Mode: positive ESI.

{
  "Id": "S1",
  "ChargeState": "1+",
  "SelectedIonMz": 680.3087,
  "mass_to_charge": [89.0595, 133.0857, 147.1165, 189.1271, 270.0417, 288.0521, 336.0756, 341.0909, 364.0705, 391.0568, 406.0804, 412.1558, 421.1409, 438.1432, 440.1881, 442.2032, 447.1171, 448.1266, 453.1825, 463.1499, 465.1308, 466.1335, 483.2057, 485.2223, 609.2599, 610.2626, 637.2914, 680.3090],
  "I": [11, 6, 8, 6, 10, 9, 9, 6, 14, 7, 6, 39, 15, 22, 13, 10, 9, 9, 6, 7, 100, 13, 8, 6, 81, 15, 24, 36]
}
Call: By mass alone: 147.1165 C11H15+, 133.0857 C6H13O3+, 89.0595 C4H9O2+. Formula: undetermined. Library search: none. Observed at 426 s.

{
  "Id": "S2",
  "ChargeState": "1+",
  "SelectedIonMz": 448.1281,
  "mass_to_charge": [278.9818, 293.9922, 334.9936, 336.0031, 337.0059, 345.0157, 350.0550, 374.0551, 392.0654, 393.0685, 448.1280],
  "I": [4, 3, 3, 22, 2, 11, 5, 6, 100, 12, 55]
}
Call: Reads as metal adduct ion. Observed at 428 s.

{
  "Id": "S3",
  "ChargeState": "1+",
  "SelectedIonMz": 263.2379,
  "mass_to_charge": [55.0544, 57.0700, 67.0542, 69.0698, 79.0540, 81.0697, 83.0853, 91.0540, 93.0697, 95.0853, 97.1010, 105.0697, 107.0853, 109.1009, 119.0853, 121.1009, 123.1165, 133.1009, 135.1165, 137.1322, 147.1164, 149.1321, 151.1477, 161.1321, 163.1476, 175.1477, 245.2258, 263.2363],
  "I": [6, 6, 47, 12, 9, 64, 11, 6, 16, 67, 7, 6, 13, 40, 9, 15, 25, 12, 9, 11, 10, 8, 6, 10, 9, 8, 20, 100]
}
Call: By mass alone: 163.1476 C12H19+, 161.1321 C12H17+, 151.1477 C11H19+, 149.1321 C11H17+, 147.1164 C11H15+, 137.1322 C10H17+, 135.1165 C10H15+, 133.1009 C10H13+, 123.1165 C9H15+, 119.0853 C9H11+, 109.1009 C8H13+, 107.0853 C8H11+, 105.0697 C8H9+, 97.1010 C7H13+, 95.0853 C7H11+, 93.0697 C7H9+, 91.0540 C7H7+, 83.0853 C6H11+, 81.0697 C6H9+, 79.0540 C6H7+, 69.0698 C5H9+, 67.0542 C5H7+, 57.0700 C4H9+, 55.0544 C4H7+. Formula: undetermined. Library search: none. Observed at 429 s.

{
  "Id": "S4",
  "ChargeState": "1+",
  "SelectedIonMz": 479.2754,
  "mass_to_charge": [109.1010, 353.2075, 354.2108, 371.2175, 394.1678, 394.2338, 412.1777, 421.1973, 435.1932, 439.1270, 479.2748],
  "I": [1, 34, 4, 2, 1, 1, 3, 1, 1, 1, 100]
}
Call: Likely formula C28H40O5 ([M+Na]+, ion C28H40NaO5+). Observed at 433 s.
Assigned peaks: 353.2075: C21H30NaO3+ | 371.2175: C21H32NaO4+ | 479.2748: C28H40NaO5+ precursor

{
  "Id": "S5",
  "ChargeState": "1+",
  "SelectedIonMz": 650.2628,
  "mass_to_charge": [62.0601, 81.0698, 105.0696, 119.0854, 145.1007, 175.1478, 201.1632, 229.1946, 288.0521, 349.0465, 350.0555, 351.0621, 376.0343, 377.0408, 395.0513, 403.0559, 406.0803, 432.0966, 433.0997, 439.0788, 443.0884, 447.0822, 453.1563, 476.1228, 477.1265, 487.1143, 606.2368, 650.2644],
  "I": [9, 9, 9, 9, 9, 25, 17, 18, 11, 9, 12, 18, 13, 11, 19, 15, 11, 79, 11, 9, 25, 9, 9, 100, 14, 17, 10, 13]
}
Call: By mass alone: 145.1007 C11H13+, 119.0854 C9H11+, 105.0696 C8H9+, 81.0698 C6H9+, 62.0601 C2H8NO+. Formula: undetermined. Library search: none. Observed at 436 s.

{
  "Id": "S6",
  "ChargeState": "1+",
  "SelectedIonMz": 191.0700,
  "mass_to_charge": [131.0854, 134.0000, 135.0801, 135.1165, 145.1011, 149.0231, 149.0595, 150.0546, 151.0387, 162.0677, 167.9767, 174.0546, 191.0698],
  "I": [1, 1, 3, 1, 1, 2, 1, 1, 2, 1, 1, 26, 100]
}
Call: Probably not a sample metabolite as such: calcium adduct ion, CaC5H15N2O3+. Observed at 437 s.

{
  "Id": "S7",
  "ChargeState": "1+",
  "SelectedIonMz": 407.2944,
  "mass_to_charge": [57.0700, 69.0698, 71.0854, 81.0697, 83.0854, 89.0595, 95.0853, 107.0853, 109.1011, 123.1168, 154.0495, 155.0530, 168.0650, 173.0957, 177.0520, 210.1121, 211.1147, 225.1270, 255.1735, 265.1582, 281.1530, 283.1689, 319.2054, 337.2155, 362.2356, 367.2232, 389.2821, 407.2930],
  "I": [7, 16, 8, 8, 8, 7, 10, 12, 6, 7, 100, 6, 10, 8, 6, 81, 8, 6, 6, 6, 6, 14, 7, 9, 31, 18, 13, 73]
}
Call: Ion formula probably C28H39O2+. Another ion of the same compound would help confirm this. Some main peaks are unassigned, so the spectrum may be mixed. Observed at 438 s.

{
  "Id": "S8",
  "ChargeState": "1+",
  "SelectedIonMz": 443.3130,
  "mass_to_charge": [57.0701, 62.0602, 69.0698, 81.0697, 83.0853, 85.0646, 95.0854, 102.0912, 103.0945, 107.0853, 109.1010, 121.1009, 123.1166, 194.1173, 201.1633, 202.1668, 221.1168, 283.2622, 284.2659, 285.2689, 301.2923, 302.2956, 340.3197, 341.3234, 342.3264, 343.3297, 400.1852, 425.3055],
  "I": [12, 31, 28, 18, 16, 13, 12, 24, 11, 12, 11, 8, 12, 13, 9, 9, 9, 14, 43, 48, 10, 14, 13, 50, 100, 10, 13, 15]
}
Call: Ion formula probably C28H43O4+. This scan alone may not settle the call. Observed at 440 s.
Assigned peaks: 57.0701: C4H9+ | 69.0698: C5H9+ | 81.0697: C6H9+ | 83.0853: C6H11+ | 85.0646: C5H9O+ | 95.0854: C7H11+ | 107.0853: C8H11+ | 109.1010: C8H13+ | 123.1166: C9H15+ | 201.1633: C15H21+ | 221.1168: C13H17O3+ | 283.2622: C18H35O2+ | 302.2956: C22H38+• | 342.3264: C25H42+• | 425.3055: C28H41O3+ loss of H2O

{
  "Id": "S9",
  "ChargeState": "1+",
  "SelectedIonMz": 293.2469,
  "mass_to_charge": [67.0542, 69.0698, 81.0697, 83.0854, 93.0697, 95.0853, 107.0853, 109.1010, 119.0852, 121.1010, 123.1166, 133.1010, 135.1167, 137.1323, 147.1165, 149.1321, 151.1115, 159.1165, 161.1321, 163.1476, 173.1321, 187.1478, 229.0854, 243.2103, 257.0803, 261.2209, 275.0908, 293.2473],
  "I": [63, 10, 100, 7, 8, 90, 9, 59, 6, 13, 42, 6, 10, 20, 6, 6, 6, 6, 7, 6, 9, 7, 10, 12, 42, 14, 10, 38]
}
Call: A weak lead: FA 18:3 methyl ester, C19H32O2, [M+H]+. Observed at 440 s.
Assigned peaks: 67.0542: C5H7+ | 69.0698: C5H9+ | 81.0697: C6H9+ | 83.0854: C6H11+ | 93.0697: C7H9+ | 95.0853: C7H11+ | 107.0853: C8H11+ | 109.1010: C8H13+ | 119.0852: C9H11+ | 123.1166: C9H15+ | 133.1010: C10H13+ | 135.1167: C10H15+ | 137.1323: C10H17+ | 147.1165: C11H15+ | 149.1321: C11H17+ | 151.1115: C10H15O+ | 159.1165: C12H15+ | 161.1321: C12H17+ | 163.1476: C12H19+ | 243.2103: C18H27+ loss of CH6O2 | 261.2209: C18H29O+ loss of CH4O | 293.2473: C19H33O2+ precursor

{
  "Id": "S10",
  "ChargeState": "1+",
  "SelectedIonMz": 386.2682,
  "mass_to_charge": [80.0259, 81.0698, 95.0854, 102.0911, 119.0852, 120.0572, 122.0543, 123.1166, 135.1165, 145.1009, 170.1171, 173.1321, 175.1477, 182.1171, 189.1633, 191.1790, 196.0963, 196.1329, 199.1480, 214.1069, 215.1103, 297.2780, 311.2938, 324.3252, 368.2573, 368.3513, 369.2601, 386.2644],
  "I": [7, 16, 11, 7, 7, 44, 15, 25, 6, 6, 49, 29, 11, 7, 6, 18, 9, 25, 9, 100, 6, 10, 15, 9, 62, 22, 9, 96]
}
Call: Neutral losses: H2O to 368.2573. By mass alone: 173.1321 C13H17+, 170.1171 C9H16NO2+, 145.1009 C11H13+, 135.1165 C10H15+, 123.1166 C9H15+, 119.0852 C9H11+, 102.0911 C5H12NO+, 95.0854 C7H11+, 81.0698 C6H9+. Formula: undetermined. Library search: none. Observed at 442 s.

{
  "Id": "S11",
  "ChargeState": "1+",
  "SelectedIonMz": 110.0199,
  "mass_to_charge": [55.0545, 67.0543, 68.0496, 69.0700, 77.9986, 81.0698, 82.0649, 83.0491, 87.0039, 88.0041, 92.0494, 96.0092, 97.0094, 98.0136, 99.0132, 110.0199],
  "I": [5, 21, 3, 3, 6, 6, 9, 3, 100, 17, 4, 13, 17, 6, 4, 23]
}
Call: Probably not a sample metabolite as such: magnesium adduct ion, MgC2H4N3O+. This scan alone may not settle the call. Observed at 444 s.

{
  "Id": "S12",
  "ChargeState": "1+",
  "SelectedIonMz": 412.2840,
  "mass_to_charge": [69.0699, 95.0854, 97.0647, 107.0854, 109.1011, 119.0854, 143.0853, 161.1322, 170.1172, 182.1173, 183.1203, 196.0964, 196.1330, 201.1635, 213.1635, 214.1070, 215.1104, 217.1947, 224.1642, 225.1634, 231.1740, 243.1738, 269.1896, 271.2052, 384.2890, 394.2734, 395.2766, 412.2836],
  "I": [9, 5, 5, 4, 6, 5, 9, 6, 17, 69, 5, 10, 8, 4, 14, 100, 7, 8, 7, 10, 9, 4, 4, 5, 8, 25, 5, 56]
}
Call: Ion formula C26H38NO3+; adduct and structure open. Class: Prenol lipids. Observed at 445 s.
Assigned peaks: 69.0699: C5H9+ | 95.0854: C7H11+ | 97.0647: C6H9O+ | 109.1011: C8H13+ | 119.0854: C9H11+ | 143.0853: C11H11+ | 161.1322: C12H17+ | 170.1172: C9H16NO2+ | 182.1173: C10H16NO2+ | 196.0964: C10H14NO3+ | 196.1330: C11H18NO2+ | 201.1635: C15H21+ | 213.1635: C16H21+ | 217.1947: C16H25+ | 224.1642: C13H22NO2+ | 225.1634: C17H21+ | 231.1740: C16H23O+ | 271.2052: C19H27O+ | 384.2890: C25H38NO2+ loss of CO | 394.2734: C26H36NO2+ loss of H2O | 412.2836: C26H38NO3+ precursor

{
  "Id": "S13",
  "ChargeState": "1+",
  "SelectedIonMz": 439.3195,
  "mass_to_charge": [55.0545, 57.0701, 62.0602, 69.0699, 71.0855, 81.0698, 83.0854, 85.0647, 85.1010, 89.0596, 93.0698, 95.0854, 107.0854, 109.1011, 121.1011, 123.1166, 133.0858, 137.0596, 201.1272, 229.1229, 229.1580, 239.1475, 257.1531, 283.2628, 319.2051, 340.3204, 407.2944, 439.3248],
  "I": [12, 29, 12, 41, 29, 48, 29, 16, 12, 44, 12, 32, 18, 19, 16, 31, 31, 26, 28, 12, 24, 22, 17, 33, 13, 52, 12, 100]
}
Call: Neutral losses: CH4O to 407.2944. By mass alone: 137.0596 C8H9O2+, 133.0858 C6H13O3+, 123.1166 C9H15+, 109.1011 C8H13+, 107.0854 C8H11+, 95.0854 C7H11+, 93.0698 C7H9+, 89.0596 C4H9O2+, 85.1010 C6H13+, 85.0647 C5H9O+, 83.0854 C6H11+, 81.0698 C6H9+, 71.0855 C5H11+, 69.0699 C5H9+, 62.0602 C2H8NO+, 57.0701 C4H9+, 55.0545 C4H7+. Formula: undetermined. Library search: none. Observed at 448 s.

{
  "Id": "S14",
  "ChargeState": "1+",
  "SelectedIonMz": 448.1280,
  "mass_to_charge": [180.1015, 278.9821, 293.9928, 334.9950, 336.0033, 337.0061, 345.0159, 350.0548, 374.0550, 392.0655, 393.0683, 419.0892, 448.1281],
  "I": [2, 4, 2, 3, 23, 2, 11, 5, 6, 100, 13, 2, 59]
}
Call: Reads as metal adduct ion. Observed at 450 s.

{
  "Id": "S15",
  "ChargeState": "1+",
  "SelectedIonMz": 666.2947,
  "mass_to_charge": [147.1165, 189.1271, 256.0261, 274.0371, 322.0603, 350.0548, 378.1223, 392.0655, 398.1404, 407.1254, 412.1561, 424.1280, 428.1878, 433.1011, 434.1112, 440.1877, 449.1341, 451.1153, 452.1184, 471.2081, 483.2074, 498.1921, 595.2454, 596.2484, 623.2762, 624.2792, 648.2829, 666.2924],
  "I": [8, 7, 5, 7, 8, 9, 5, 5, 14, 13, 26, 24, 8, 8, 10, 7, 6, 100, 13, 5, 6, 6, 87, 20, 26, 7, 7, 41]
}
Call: By mass alone: 147.1165 C11H15+. Formula: undetermined. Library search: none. Observed at 450 s.

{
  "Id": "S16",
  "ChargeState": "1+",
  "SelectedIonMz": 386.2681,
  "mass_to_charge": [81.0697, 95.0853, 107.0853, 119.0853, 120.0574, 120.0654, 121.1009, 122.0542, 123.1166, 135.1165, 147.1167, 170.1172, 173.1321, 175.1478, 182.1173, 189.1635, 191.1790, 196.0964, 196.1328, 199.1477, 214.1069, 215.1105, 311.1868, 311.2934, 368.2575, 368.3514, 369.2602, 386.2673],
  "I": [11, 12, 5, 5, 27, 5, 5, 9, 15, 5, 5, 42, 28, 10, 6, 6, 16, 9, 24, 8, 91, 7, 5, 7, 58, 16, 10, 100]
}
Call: Likely formula C24H35NO3 ([M+H]+, ion C24H36NO3+). Observed at 453 s.
Assigned peaks: 81.0697: C6H9+ | 95.0853: C7H11+ | 107.0853: C8H11+ | 119.0853: C9H11+ | 120.0574: C8H8O+• | 120.0654: C4H10NO3+ | 123.1166: C9H15+ | 135.1165: C10H15+ | 147.1167: C11H15+ | 170.1172: C9H16NO2+ | 173.1321: C13H17+ | 175.1478: C13H19+ | 182.1173: C10H16NO2+ | 189.1635: C14H21+ | 191.1790: C14H23+ | 196.0964: C10H14NO3+ | 196.1328: C11H18NO2+ | 199.1477: C15H19+ | 368.2575: C24H34NO2+ loss of H2O | 386.2673: C24H36NO3+ precursor

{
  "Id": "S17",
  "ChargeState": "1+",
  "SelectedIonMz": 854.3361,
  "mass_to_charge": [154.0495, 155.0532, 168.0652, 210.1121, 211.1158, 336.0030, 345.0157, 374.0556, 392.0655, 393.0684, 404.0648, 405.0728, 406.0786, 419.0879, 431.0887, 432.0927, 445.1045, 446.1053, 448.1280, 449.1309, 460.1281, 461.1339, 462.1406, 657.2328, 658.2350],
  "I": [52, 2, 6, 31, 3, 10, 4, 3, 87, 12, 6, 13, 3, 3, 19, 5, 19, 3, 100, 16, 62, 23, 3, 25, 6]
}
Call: By mass alone: 168.0652 C8H10NO3+, 154.0495 C7H8NO3+. Formula: undetermined. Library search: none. Observed at 454 s.

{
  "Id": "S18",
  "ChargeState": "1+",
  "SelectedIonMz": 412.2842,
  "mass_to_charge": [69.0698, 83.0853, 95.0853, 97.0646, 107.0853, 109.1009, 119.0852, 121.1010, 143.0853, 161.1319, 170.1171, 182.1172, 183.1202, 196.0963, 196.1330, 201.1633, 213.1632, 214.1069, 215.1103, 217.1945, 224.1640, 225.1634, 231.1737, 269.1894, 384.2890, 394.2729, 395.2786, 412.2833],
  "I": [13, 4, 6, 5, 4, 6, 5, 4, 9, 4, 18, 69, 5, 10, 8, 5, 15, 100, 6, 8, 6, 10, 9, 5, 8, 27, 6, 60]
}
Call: Ion formula C26H38NO3+; adduct and structure open. Class: Prenol lipids. Observed at 457 s.
Assigned peaks: 69.0698: C5H9+ | 95.0853: C7H11+ | 97.0646: C6H9O+ | 107.0853: C8H11+ | 109.1009: C8H13+ | 119.0852: C9H11+ | 143.0853: C11H11+ | 161.1319: C12H17+ | 170.1171: C9H16NO2+ | 182.1172: C10H16NO2+ | 196.0963: C10H14NO3+ | 196.1330: C11H18NO2+ | 201.1633: C15H21+ | 213.1632: C16H21+ | 217.1945: C16H25+ | 224.1640: C13H22NO2+ | 225.1634: C17H21+ | 231.1737: C16H23O+ | 269.1894: C19H25O+ | 384.2890: C25H38NO2+ loss of CO | 394.2729: C26H36NO2+ loss of H2O | 412.2833: C26H38NO3+ precursor

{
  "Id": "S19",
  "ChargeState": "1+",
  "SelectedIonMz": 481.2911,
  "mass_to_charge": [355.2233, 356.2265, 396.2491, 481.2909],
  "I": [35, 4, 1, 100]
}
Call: Likely formula C28H42O5 ([M+Na]+, ion C28H42NaO5+). Class: Prenol lipids. Observed at 459 s.
Assigned peaks: 355.2233: C21H32NaO3+ | 481.2909: C28H42NaO5+ precursor
Ranked candidates for C28H42O5 [M+Na]+: Chaxine B, CC(C)C(C)C=CC(C)C1CCC2C(=CC(=O)OC3(C)CCC(O)CC3=O)C(=O)CCC21C: 0.30 | CC(C)C(C)C=CC(C)C1CCC2C(=CC(=O)OC3CCC(C)(O)C(=O)C3)C(=O)CCC21C: 0.05 | not listed: 0.65

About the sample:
Sample origin: Alternaria
Acquired on: Q Exactive
Preparation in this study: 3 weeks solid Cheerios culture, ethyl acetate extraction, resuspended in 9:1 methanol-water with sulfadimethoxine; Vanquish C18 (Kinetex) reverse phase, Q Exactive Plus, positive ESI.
Time: 3 weeks
Extract: ethyl acetate
Material: fungal culture extract
Method: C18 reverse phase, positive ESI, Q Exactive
Data set: Chemical and Genetic Fungal Diversity
Tags: LCMS, ALTERNARIA
MassIVE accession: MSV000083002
